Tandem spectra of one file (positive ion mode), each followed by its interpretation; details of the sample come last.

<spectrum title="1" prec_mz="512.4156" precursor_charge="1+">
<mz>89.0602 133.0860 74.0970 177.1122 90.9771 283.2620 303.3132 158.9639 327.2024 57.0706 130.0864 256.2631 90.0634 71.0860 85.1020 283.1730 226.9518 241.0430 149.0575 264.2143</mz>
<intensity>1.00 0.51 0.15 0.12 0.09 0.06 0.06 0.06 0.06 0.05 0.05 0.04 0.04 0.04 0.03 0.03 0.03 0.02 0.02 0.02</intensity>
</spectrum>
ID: Fragments: 327.2024 C14H31O8+, 177.1122 C8H17O4+, 133.0860 C6H13O3+, 89.0602 C4H9O2+, 57.0706 C4H9+. [M+NH4]+ of C26H54O8; a weak lead is Dodecylheptaglycol, CCCCCCCCCCCCOCCOCCOCCOCCOCCOCCOCCO or something close to it. Class: Organooxygen compounds. (p = 0.58). RT = 12.2 min.
Structure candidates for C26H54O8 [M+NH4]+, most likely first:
- Dodecylheptaglycol, CCCCCCCCCCCCOCCOCCOCCOCCOCCOCCOCCO 0.58
- not listed 0.42

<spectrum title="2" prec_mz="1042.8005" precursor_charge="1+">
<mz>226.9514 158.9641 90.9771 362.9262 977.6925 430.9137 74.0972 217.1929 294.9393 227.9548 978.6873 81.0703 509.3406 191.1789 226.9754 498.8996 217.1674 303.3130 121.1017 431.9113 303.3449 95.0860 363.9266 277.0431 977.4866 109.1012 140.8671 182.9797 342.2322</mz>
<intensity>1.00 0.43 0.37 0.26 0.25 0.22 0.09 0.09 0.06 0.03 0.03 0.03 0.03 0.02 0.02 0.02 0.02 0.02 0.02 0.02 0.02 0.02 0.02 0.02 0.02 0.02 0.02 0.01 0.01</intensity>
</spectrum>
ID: Probably not a sample metabolite as such: salt cluster ion, C15H11O26F6Na14+. (p = 0.90). RT = 12.2 min

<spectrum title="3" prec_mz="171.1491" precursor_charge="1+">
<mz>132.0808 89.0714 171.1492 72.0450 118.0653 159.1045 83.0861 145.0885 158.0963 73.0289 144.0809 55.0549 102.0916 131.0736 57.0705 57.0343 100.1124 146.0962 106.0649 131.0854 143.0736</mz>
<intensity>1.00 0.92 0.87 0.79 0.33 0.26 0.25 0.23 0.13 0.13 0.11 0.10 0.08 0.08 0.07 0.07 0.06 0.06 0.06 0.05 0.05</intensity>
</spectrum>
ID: Likely formula C9H18N2O ([M+H]+, ion C9H19N2O+). RT = 12.2 min

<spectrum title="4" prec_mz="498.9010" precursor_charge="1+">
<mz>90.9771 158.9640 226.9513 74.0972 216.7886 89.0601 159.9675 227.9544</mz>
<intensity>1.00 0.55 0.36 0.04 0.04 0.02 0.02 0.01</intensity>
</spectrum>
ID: Probably not a sample metabolite as such: salt cluster ion, C7H3O10F6Na6+. (p = 0.96). RT = 12.2 min

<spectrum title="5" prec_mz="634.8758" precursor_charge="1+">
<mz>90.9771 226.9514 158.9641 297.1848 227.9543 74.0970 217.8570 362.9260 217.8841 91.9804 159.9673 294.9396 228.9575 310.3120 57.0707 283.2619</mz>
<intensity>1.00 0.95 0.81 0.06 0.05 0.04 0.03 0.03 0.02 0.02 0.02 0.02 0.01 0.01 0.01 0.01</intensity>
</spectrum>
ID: Likely inorganic or metal-containing ion. (p = 0.80). RT = 12.2 min

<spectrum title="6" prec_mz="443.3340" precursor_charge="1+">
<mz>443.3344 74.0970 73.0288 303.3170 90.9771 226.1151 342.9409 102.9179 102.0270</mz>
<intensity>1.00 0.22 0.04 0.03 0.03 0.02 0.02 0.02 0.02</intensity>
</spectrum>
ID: Best ion formula, uncertain: C23H48NaO6+. This scan alone may not settle the call. RT = 12.2 min

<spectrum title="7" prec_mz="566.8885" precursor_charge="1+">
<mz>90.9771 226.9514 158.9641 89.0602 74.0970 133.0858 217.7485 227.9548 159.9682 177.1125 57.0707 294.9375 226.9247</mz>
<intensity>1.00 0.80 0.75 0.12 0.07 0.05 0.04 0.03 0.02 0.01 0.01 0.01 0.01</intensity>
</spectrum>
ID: Likely inorganic or metal-containing ion. (p = 0.80). RT = 12.2 min

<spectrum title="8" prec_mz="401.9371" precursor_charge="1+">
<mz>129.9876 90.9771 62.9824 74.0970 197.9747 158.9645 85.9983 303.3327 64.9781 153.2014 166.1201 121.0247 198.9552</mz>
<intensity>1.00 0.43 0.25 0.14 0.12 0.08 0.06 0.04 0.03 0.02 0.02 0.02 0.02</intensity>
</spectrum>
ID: Likely inorganic or metal-containing ion. (p = 0.80). RT = 12.2 min

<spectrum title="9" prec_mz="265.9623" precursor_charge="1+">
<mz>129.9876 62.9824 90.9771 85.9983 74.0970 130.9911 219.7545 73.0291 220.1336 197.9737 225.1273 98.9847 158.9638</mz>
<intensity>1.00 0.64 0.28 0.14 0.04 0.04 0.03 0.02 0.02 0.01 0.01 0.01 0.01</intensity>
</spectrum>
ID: Likely inorganic or metal-containing ion. (p = 0.80). RT = 12.2 min

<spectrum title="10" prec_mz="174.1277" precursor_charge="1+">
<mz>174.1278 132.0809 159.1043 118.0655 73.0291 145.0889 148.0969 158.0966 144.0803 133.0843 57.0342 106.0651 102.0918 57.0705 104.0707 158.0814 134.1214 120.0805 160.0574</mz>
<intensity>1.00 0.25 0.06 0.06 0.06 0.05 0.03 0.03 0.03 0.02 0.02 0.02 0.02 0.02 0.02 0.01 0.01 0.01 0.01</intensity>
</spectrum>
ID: Losses from the precursor: C3H6 to 132.0809, C4H8 to 118.0655. Assigned ions: 158.0966 C11H12N+, 144.0803 C10H10N+, 132.0809 C9H10N+, 118.0655 C8H8N+. Likely 2,2,4-Trimethyl-1,2-dihydroquinoline, CC1=CC(C)(C)Nc2ccccc21 (C12H15N, [M+H]+). Class: Quinolines and derivatives. (p = 0.73). RT = 12.2 min.
Structure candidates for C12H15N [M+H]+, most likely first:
- 2,2,4-Trimethyl-1,2-dihydroquinoline, CC1=CC(C)(C)Nc2ccccc21 0.73
- not listed 0.27

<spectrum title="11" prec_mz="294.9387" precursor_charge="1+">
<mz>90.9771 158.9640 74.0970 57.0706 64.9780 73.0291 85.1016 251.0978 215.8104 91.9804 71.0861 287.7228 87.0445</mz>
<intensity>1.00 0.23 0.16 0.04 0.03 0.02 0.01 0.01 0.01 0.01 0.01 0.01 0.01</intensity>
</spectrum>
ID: Likely inorganic or metal-containing ion. (p = 0.80). RT = 12.2 min

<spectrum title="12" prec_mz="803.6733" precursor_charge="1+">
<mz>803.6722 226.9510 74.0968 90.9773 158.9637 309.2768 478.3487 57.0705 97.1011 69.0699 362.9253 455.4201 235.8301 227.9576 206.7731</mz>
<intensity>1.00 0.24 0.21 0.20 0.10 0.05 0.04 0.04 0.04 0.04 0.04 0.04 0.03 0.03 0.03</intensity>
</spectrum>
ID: Low-mass fragments fit 97.1011 C7H13+, 74.0968 C4H12N+, 69.0699 C5H9+. RT = 12.3 min

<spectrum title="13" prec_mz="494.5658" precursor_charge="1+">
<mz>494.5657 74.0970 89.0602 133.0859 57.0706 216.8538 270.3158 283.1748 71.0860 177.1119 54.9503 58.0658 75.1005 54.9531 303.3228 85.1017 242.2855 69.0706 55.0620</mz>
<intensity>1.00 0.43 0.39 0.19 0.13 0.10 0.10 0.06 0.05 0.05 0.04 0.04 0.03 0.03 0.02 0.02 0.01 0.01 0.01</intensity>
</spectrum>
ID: Ion formula C34H72N+; adduct and structure open. RT = 12.3 min

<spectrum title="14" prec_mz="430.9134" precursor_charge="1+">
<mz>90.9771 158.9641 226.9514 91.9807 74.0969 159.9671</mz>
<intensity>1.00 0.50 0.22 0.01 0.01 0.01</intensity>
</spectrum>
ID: Probably not a sample metabolite as such: salt cluster ion, C6H6O12Na7+. (p = 0.84). RT = 12.3 min

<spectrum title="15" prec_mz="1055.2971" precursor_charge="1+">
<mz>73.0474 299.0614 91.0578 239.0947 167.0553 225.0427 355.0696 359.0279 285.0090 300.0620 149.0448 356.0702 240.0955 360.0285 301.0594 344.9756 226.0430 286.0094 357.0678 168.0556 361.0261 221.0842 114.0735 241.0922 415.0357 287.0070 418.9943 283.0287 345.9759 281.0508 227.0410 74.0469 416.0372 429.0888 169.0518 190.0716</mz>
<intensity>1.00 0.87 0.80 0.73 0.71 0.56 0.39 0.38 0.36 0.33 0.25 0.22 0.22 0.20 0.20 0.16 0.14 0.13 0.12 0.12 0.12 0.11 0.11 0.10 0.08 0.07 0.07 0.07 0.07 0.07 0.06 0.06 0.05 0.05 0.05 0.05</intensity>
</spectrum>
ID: Likely siloxane background ion. (p = 0.95). RT = 12.3 min

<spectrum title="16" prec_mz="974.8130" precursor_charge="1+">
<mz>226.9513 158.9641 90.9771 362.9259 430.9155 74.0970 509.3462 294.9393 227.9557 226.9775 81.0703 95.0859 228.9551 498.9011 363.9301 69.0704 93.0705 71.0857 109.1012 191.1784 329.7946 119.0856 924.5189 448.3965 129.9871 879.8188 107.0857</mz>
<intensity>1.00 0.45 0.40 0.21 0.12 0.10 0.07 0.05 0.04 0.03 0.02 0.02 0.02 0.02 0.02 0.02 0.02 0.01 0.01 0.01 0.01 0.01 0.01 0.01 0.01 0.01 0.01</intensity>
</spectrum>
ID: Probably not a sample metabolite as such: salt cluster ion, C14H10O24F6Na13+. (p = 0.88). RT = 12.3 min

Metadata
Source given for the study: environmental samples
Instrument: Q Exactive HF
Study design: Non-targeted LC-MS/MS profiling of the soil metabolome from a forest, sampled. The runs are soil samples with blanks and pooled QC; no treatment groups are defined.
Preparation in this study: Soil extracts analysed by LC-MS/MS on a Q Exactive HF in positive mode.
Material: forest soil
Setting: forest
Method: positive mode LC-MS/MS, Q Exactive HF
Title: Tuebingen Forest Soil Meta-Metabolome
Repository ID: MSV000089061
